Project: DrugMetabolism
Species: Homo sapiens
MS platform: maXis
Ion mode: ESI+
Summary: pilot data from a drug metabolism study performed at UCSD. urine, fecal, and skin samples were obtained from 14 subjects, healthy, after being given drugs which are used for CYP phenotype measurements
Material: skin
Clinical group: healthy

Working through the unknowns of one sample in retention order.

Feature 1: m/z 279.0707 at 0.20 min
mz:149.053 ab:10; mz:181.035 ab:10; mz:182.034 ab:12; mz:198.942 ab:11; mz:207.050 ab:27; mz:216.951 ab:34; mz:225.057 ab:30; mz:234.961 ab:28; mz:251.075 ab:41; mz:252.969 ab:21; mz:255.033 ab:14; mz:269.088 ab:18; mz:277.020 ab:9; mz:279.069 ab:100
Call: Losses from the precursor: CO to 251.075.

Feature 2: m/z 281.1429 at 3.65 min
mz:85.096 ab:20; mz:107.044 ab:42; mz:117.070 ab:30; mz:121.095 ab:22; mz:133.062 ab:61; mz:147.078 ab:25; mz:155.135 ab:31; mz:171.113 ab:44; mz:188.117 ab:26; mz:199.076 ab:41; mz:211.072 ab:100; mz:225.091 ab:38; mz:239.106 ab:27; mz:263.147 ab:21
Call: Fragments with one fitting formula: 121.095 C4H13N2O2+, 117.070 C9H9+.

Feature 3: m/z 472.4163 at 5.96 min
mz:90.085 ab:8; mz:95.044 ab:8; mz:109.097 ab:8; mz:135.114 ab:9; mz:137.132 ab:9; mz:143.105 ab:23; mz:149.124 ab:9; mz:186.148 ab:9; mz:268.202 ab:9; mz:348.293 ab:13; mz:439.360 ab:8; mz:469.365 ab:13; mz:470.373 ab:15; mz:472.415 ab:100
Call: Fragments with one fitting formula: 137.132 C10H17+.
